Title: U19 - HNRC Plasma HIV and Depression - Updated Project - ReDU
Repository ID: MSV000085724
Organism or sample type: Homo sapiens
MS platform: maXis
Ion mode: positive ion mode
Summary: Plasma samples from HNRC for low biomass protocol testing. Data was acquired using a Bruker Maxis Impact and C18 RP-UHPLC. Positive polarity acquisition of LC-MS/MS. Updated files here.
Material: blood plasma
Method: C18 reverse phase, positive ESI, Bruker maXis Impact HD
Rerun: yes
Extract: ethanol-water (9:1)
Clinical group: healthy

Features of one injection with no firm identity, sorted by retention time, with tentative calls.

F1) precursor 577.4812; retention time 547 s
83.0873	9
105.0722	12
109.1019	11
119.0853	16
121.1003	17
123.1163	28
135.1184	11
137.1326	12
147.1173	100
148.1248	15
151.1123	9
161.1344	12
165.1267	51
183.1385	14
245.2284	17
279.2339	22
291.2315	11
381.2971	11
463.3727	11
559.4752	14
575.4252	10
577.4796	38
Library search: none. No formula scored well. Fragments with one fitting formula: 151.1123 C10H15O+, 147.1173 C11H15+, 137.1326 C10H17+, 119.0853 C9H11+, 109.1019 C8H13+.

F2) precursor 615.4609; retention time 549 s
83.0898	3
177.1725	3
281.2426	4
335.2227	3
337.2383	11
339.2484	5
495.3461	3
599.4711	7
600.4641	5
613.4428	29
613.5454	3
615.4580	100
Tentative composition C36H64NaO6+. A better scan would help confirm this.

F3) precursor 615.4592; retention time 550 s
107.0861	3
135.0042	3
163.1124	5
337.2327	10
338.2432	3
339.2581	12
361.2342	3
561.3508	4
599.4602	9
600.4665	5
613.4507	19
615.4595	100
Tentative composition C36H64NaO6+. A better scan would help confirm this.

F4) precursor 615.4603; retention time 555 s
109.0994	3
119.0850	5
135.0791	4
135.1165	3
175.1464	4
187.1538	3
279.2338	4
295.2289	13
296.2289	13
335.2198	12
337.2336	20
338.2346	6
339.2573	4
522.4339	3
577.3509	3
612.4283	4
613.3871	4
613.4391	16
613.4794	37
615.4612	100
Tentative composition C36H64NaO6+. A better scan would help confirm this.

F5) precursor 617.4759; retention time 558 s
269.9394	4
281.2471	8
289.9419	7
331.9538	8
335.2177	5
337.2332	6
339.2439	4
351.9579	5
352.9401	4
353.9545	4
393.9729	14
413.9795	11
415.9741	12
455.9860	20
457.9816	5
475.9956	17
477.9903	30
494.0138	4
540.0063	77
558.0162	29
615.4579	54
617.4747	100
Tentative composition C36H66NaO6+. Another ion of the same compound would help confirm this. Some main peaks are unassigned, so the spectrum may be mixed.

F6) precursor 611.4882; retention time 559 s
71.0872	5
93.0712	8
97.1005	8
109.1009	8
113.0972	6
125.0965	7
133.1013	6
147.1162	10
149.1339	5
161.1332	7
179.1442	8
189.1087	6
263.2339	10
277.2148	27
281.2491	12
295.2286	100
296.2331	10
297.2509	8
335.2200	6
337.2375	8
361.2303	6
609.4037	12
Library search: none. No formula scored well. Fragments with one fitting formula: 161.1332 C12H17+, 133.1013 C10H13+, 125.0965 C8H13O+, 109.1009 C8H13+.

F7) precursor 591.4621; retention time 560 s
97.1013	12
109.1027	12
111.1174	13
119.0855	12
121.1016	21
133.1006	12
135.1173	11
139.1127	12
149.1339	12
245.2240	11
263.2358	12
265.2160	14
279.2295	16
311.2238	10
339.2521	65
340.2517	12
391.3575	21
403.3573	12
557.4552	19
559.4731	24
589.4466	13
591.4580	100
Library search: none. No formula scored well. Fragments with one fitting formula: 135.1173 C10H15+, 121.1016 C9H13+, 119.0855 C9H11+, 111.1174 C8H15+, 97.1013 C7H13+.

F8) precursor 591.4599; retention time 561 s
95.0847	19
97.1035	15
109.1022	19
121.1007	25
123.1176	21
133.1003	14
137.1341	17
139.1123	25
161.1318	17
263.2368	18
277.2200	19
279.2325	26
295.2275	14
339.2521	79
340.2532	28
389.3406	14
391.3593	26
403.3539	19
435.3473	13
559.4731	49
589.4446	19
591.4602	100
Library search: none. No formula scored well. Fragments with one fitting formula: 139.1123 C9H15O+, 123.1176 C9H15+.
